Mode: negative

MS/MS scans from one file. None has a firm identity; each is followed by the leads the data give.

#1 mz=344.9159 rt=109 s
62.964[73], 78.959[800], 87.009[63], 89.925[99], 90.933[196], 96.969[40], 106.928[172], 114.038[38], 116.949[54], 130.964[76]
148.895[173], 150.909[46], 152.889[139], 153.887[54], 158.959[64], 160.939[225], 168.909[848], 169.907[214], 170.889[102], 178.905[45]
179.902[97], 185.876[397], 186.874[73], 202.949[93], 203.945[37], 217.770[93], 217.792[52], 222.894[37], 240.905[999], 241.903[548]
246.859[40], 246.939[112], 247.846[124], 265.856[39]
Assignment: Reads as inorganic or metal-containing ion.

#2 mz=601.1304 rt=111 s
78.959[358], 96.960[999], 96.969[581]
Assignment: Reads as inorganic or metal-containing ion.

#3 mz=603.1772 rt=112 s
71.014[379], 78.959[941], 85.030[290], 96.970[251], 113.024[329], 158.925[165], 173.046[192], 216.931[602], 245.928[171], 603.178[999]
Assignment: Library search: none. No confident formula. By mass alone: 113.024 C5H5O3-, 85.030 C4H5O2-, 71.014 C3H3O2-. Commonly read as 113.024 (hexuronic acid or hexose fragment), though other structures fit.

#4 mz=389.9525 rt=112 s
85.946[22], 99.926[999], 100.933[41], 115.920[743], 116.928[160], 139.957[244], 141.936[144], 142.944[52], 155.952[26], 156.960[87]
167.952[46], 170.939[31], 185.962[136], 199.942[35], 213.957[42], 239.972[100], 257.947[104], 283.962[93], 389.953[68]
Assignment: Reads as inorganic or metal-containing ion.

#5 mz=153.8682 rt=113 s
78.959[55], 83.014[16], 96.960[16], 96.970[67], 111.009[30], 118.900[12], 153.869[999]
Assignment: Reads as inorganic or metal-containing ion.

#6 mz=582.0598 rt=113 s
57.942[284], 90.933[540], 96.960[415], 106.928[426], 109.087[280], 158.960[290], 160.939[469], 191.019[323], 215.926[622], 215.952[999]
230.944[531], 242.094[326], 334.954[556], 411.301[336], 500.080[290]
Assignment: Reads as inorganic or metal-containing ion.

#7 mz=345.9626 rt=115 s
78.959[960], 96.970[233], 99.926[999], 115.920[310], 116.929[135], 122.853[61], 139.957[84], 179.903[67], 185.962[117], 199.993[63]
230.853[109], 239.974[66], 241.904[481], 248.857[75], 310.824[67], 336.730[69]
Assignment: Reads as inorganic or metal-containing ion.

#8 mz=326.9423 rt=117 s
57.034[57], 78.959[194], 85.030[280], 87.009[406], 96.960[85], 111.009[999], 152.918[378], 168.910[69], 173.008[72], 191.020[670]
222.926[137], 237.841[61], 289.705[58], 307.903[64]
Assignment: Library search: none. No confident formula. By mass alone: 111.009 C5H3O3-, 87.009 C3H3O3-, 85.030 C4H5O2-, 57.034 C3H5O-.

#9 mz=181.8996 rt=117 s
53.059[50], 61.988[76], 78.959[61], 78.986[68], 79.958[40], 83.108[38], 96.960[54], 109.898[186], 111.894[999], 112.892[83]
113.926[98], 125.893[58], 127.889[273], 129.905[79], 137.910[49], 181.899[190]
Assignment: Reads as inorganic or metal-containing ion.

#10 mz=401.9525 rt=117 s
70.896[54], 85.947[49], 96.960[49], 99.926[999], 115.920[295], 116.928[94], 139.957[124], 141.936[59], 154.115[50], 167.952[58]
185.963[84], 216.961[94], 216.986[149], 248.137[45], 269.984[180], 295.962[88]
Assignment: Reads as inorganic or metal-containing ion.

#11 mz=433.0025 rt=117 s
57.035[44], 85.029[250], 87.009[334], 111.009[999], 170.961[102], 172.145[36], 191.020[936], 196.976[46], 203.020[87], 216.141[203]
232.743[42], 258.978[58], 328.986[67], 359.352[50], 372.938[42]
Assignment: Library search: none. No confident formula. By mass alone: 111.009 C5H3O3-, 87.009 C3H3O3-, 85.029 C4H5O2-.

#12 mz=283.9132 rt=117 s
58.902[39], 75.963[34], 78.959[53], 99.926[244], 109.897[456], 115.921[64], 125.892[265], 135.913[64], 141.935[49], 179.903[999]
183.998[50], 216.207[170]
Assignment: Reads as inorganic or metal-containing ion.

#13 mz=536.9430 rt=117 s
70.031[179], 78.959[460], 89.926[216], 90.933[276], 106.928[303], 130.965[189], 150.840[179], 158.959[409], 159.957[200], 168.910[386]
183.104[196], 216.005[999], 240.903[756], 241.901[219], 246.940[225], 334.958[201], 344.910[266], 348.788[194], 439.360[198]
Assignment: Reads as inorganic or metal-containing ion.

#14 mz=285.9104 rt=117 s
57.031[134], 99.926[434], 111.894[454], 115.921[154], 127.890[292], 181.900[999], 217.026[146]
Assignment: Reads as inorganic or metal-containing ion.

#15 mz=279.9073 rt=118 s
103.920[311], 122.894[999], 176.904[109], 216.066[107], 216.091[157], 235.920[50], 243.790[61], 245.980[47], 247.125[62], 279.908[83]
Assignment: Reads as inorganic or metal-containing ion.

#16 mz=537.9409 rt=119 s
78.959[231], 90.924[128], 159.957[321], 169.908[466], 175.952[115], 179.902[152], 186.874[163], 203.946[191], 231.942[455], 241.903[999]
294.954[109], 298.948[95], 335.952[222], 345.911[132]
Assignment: Reads as inorganic or metal-containing ion.
